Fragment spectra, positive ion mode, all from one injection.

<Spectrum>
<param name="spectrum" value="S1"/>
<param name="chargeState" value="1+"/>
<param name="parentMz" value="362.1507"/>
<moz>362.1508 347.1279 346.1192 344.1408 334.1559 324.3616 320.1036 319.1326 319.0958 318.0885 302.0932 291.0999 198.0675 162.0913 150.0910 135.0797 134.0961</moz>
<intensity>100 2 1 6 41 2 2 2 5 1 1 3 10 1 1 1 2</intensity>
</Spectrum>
Likely formula C20H24ClNO3 ([M+H]+, ion C20H25ClNO3+). This scan alone may not settle the call. (p = 0.70). Retention 337 s.
Assigned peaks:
362.1508: precursor
344.1408: C20H23ClNO2+ (H2O lost)
334.1559: C19H25ClNO2+ (CO lost)
320.1036: C17H19ClNO3+ (C3H6 lost)
319.0958: C17H18ClNO3+•
198.0675: C10H13ClNO+
Candidates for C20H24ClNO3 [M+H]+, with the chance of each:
0.11 CCc1cc(N2C(=O)C(=O)C(C(C)=O)C2C2CCCCC2)ccc1Cl
0.89 not listed

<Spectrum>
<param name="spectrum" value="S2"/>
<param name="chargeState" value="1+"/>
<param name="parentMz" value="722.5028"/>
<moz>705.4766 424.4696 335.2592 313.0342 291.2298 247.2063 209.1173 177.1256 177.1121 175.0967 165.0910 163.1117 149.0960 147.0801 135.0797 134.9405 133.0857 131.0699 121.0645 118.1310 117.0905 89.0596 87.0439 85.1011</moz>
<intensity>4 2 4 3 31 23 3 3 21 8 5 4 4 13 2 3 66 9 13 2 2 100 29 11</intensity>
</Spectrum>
[M+NH4]+ of C37H68O12; a weak lead is CCCCCCCCCc1ccc(OCCOCCOCCOCCOCCOCCOCCOCCOCCOCCOCCO)cc1 or something close to it. Likely class: Phenol ethers. (p = 0.52). Retention 333 s.
Assigned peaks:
247.2063: C17H27O+
177.1121: C8H17O4+
175.0967: C8H15O4+
165.0910: C10H13O2+
163.1117: C11H15O+
149.0960: C10H13O+
147.0801: C10H11O+
133.0857: C6H13O3+
131.0699: C6H11O3+
121.0645: C8H9O+
89.0596: C4H9O2+
87.0439: C4H7O2+
85.1011: C6H13+
Candidates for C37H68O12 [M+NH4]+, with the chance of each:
0.37 CCCCCCCCCc1ccc(OCCOCCOCCOCCOCCOCCOCCOCCOCCOCCOCCO)cc1
0.11 CCCCCCC(C)(C)c1ccc(OCCOCCOCCOCCOCCOCCOCCOCCOCCOCCOCCO)cc1
0.06 CCC(C)CCC(CC)c1ccc(OCCOCCOCCOCCOCCOCCOCCOCCOCCOCCOCCO)cc1
0.46 not listed

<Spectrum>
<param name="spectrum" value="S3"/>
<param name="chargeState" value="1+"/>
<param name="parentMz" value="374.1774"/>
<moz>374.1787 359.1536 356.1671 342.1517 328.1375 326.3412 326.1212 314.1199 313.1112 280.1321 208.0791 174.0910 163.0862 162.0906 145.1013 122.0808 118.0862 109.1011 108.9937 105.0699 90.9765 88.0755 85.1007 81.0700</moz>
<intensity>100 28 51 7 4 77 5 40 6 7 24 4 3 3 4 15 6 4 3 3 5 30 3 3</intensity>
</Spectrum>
Composition C21H28NO3S+; not identified further. This scan alone may not settle the call. (p = 0.96). Retention 345 s.
Assigned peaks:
374.1787: precursor
359.1536: C20H25NO3S+•
356.1671: C21H26NO2S+ (H2O lost)
342.1517: C20H24NO2S+ (CH4O lost)
326.1212: C19H20NO2S+ (C2H8O lost)
314.1199: C18H20NO2S+ (C3H8O lost)
280.1321: C18H18NO2+ (C3H10OS lost)
208.0791: C11H14NOS+
174.0910: C11H12NO+
162.0906: C10H12NO+
145.1013: C11H13+
122.0808: C4H12NO3+
118.0862: C5H12NO2+
109.1011: C8H13+
88.0755: C4H10NO+
85.1007: C6H13+
81.0700: C6H9+

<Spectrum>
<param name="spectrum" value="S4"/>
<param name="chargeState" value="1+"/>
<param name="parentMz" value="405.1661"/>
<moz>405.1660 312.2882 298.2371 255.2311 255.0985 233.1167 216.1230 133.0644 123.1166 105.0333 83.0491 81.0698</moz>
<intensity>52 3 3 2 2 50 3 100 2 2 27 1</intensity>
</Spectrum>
Tentative composition C23H26NaO5+. This scan alone may not settle the call. (p = 0.72). Retention 336 s.
Assigned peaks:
405.1660: precursor
233.1167: C14H17O3+
133.0644: C9H9O+
83.0491: C5H7O+
Candidates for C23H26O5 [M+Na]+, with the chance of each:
0.13 COc1ccc(C2CC(=O)c3c(OC)cc(OC)c(CC=C(C)C)c3O2)cc1
0.87 not listed

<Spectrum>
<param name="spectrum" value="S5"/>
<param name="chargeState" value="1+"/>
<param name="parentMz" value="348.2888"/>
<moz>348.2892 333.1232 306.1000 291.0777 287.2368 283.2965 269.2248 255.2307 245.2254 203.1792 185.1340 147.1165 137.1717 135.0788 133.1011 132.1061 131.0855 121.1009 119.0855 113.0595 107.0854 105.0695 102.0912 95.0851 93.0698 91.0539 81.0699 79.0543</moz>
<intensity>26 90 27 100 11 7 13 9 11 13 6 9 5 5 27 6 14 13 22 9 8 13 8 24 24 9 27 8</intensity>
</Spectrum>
Composition C22H38NO2+; not identified further. Retention 342 s.

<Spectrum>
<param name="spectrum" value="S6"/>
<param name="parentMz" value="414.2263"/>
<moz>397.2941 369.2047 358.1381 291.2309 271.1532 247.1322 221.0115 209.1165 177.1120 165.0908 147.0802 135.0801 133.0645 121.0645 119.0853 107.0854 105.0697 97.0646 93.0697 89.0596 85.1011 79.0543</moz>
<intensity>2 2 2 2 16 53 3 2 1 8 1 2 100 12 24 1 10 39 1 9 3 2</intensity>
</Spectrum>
Likely formula C24H28O5 ([M+NH4]+, ion C24H32NO5+). Likely class: Benzene and substituted derivatives. (p = 0.72). Retention 339 s.
Assigned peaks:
271.1532: C14H23O5+
247.1322: C15H19O3+
165.0908: C10H13O2+
133.0645: C9H9O+
121.0645: C8H9O+
119.0853: C9H11+
105.0697: C8H9+
97.0646: C6H9O+

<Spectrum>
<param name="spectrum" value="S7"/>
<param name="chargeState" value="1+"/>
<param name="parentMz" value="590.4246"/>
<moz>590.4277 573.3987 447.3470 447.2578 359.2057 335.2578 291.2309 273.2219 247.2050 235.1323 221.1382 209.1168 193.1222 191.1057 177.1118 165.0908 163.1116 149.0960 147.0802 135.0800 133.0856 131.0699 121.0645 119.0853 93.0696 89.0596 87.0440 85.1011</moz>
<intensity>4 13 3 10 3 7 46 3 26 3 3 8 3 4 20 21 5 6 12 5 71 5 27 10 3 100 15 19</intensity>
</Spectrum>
[M+NH4]+ of C31H56O9; a weak lead is CCCCCCCCCc1ccc(OCCOCCOCCOCCOCCOCCOCCOCCO)cc1 or something close to it. Likely class: Phenol ethers. (p = 0.52). Retention 335 s.
Assigned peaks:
590.4277: precursor
573.3987: C31H57O9+ (NH3 lost)
447.2578: C22H39O9+
291.2309: C19H31O2+
247.2050: C17H27O+
209.1168: C12H17O3+
191.1057: C12H15O2+
165.0908: C10H13O2+
163.1116: C11H15O+
149.0960: C10H13O+
147.0802: C10H11O+
135.0800: C9H11O+
131.0699: C6H11O3+
121.0645: C8H9O+
119.0853: C9H11+
87.0440: C4H7O2+
85.1011: C6H13+
Candidates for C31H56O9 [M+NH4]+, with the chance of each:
0.30 CCCCCCCCCc1ccc(OCCOCCOCCOCCOCCOCCOCCOCCO)cc1
0.20 CCCCCCC(C)(C)c1ccc(OCCOCCOCCOCCOCCOCCOCCOCCO)cc1
0.50 not listed

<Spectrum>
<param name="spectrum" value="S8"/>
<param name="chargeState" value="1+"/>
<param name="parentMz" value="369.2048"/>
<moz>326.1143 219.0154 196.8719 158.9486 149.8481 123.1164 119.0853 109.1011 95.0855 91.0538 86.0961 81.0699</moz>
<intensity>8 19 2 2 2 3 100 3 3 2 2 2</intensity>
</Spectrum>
Tentative composition C23H29O4+. This scan alone may not settle the call. (p = 0.70). Retention 341 s.
Assigned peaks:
119.0853: C9H11+

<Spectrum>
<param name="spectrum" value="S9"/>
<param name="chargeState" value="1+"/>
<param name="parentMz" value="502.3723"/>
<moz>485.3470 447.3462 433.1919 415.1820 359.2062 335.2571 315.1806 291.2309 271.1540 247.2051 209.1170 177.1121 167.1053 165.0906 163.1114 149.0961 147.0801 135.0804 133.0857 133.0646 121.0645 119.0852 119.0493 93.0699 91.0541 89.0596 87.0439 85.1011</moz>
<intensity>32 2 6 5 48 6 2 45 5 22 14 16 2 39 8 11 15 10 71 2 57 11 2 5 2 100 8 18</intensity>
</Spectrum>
[M+NH4]+ of C27H48O7; a weak lead is CCCCCCCCCc1ccc(OCCOCCOCCOCCOCCOCCO)cc1 or something close to it. Likely class: Benzene and substituted derivatives. (p = 0.51). Retention 338 s.
Assigned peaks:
485.3470: C27H49O7+ (NH3 lost)
359.2062: C18H31O7+
271.1540: C14H23O5+
247.2051: C17H27O+
209.1170: C12H17O3+
165.0906: C10H13O2+
163.1114: C11H15O+
149.0961: C10H13O+
147.0801: C10H11O+
135.0804: C9H11O+
121.0645: C8H9O+
119.0852: C9H11+
93.0699: C7H9+
87.0439: C4H7O2+
85.1011: C6H13+
Candidates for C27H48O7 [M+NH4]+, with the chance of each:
0.21 CCCCCCC(C)(C)c1ccc(OCCOCCOCCOCCOCCOCCO)cc1
0.14 CCCCCCCCCc1ccc(OCCOCCOCCOCCOCCOCCO)cc1
0.65 not listed

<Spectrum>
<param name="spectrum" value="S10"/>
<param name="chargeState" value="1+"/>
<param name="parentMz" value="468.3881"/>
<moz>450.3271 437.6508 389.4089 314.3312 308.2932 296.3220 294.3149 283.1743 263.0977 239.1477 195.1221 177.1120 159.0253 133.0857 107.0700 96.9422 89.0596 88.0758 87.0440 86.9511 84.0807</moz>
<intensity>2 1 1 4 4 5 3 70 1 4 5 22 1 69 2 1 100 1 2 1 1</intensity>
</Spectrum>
Likely formula C24H50O7 ([M+NH4]+, ion C24H54NO7+). Likely class: Organooxygen compounds. (p = 0.89). Retention 343 s.
Assigned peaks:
283.1743: C12H27O7+
239.1477: C10H23O6+
195.1221: C8H19O5+
Candidates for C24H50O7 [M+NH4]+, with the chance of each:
0.15 Hexaethylene glycol monododecyl ether, CCCCCCCCCCCCOCCOCCOCCOCCOCCOCCO
0.05 CCCCCCCCCCC(C)OCCOCCOCCOCCOCCOCCO (in silico)
0.04 CCCCCCCC(CCCC)OCCOCCOCCOCCOCCOCCO
0.76 not listed

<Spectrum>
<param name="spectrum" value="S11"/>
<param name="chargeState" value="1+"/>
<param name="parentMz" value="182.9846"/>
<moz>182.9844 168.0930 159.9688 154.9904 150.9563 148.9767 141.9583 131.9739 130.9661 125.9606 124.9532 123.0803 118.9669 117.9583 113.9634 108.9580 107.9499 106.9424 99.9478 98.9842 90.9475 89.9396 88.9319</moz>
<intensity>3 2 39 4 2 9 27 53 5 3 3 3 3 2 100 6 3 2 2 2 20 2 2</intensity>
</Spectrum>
Reads as inorganic or metal-containing ion. (p = 0.80). Retention 342 s.

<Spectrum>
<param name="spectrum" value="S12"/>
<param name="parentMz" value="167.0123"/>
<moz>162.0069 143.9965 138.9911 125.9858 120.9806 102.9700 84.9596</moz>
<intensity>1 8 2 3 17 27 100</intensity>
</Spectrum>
Reads as inorganic or metal-containing ion. (p = 0.80). Retention 330 s.

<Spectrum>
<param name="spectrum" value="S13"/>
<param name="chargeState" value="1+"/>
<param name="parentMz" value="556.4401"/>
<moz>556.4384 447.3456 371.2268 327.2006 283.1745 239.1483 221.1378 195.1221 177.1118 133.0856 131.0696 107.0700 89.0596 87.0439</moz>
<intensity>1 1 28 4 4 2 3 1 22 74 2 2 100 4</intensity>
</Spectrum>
[M+NH4]+ of C28H58O9; probably Octaethylene glycol monododecyl ether, CCCCCCCCCCCCOCCOCCOCCOCCOCCOCCOCCOCCO or a near isomer. Likely class: Organooxygen compounds. (p = 0.75). Retention 340 s.
Assigned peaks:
556.4384: precursor
371.2268: C16H35O9+
283.1745: C12H27O7+
177.1118: C8H17O4+
133.0856: C6H13O3+
89.0596: C4H9O2+
87.0439: C4H7O2+
Candidates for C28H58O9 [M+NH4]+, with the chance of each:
0.75 Octaethylene glycol monododecyl ether, CCCCCCCCCCCCOCCOCCOCCOCCOCCOCCOCCOCCO
0.25 not listed

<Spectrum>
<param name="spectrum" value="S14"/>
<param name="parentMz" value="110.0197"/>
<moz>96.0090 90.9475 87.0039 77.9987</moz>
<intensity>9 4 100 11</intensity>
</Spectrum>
Probably not a sample metabolite as such: magnesium adduct ion, MgC2H4N3O+. This scan alone may not settle the call. (p = 0.90). Retention 340 s.

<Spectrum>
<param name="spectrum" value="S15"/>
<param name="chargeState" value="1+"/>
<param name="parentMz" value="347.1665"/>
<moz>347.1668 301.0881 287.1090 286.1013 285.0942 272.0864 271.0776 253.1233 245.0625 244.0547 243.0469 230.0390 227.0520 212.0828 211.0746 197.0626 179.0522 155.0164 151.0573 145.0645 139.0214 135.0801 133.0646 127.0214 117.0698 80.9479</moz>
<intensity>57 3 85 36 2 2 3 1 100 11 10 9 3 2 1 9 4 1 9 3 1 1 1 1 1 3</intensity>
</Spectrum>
Ranked ion formulas (unconfirmed): C20H27O3S+ 0.31. Retention 332 s.

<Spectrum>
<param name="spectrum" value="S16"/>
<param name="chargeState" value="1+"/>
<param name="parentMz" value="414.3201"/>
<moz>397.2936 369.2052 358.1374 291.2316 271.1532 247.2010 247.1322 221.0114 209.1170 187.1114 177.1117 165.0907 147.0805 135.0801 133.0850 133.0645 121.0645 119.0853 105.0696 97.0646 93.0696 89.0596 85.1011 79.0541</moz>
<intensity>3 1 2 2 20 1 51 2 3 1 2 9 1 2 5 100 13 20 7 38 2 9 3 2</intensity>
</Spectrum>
Likely formula C23H40O5 ([M+NH4]+, ion C23H44NO5+). Likely class: Phenol ethers. (p = 0.99). Retention 339 s.
Assigned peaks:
271.1532: C14H23O5+
165.0907: C10H13O2+
133.0645: C9H9O+
121.0645: C8H9O+
119.0853: C9H11+
105.0696: C8H9+
97.0646: C6H9O+
Candidates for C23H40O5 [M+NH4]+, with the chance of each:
0.28 nonoxynol 4, CCCCCCCCCc1ccc(OCCOCCOCCOCCO)cc1
0.24 CCCCCCC(C)(C)c1ccc(OCCOCCOCCOCCO)cc1
0.48 not listed

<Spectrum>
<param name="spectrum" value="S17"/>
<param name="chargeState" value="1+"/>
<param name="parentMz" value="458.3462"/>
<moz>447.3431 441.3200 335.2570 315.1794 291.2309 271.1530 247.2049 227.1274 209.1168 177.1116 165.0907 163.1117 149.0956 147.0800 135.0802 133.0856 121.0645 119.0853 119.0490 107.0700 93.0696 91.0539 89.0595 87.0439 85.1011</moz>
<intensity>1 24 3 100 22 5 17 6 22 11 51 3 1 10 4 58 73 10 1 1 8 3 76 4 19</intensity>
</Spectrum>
[M+NH4]+ of C25H44O6; a weak lead is CCCCCCCCCc1ccc(OCCOCCOCCOCCOCCO)cc1 or something close to it. Likely class: Benzene and substituted derivatives. (p = 0.51). Retention 338 s.
Assigned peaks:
441.3200: C25H45O6+ (NH3 lost)
315.1794: C16H27O6+
271.1530: C14H23O5+
247.2049: C17H27O+
227.1274: C12H19O4+
209.1168: C12H17O3+
165.0907: C10H13O2+
147.0800: C10H11O+
121.0645: C8H9O+
119.0853: C9H11+
93.0696: C7H9+
87.0439: C4H7O2+
85.1011: C6H13+
Candidates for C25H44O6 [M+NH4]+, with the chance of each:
0.28 CCCCCCC(C)(C)c1ccc(OCCOCCOCCOCCOCCO)cc1
0.14 CCCCCCCCCc1ccc(OCCOCCOCCOCCOCCO)cc1
0.58 not listed

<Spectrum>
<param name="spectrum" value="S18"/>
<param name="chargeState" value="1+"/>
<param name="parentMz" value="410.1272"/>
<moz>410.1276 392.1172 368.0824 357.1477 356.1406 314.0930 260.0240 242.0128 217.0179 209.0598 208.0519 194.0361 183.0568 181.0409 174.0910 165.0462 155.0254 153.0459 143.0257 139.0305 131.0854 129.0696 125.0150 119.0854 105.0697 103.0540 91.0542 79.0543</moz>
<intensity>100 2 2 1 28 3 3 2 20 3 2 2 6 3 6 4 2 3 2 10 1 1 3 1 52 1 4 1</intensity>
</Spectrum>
Likely formula C21H25Cl2NO3 ([M+H]+, ion C21H26Cl2NO3+). (p = 0.84). Retention 339 s.
Assigned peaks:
410.1276: precursor
368.0824: C18H20Cl2NO3+ (C3H6 lost)
356.1406: C21H23ClNO2+ (H3ClO lost)
314.0930: C18H17ClNO2+ (C3H9ClO lost)
260.0240: C11H12Cl2NO2+
217.0179: C10H11Cl2O+
209.0598: C14H9O2+
208.0519: C11H11ClNO+
183.0568: C10H12ClO+
181.0409: C10H10ClO+
174.0910: C11H12NO+
165.0462: C10H10Cl+
155.0254: C8H8ClO+
153.0459: C9H10Cl+
143.0257: C7H8ClO+
139.0305: C8H8Cl+
125.0150: C7H6Cl+
105.0697: C8H9+
91.0542: C7H7+

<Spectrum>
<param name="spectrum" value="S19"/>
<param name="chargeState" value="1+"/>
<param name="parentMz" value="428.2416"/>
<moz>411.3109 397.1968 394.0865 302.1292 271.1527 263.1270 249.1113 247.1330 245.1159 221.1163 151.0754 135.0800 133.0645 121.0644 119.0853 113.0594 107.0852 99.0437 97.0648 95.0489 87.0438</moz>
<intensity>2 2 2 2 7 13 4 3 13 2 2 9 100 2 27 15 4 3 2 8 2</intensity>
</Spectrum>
Likely formula C25H30O5 ([M+NH4]+, ion C25H34NO5+). (p = 0.72). Retention 338 s.
Assigned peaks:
271.1527: C14H23O5+
263.1270: C15H19O4+
249.1113: C14H17O4+
245.1159: C15H17O3+
135.0800: C9H11O+
133.0645: C9H9O+
119.0853: C9H11+
113.0594: C6H9O2+
95.0489: C6H7O+

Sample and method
Organism or sample type: Homo sapiens
Acquired on: Q Exactive
Clinical group: no disease reported
Material: tooth powder
Extract: methanol-water (1:1)
Method: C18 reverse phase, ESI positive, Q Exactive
Data set: phase2 1000 teeth
Accession: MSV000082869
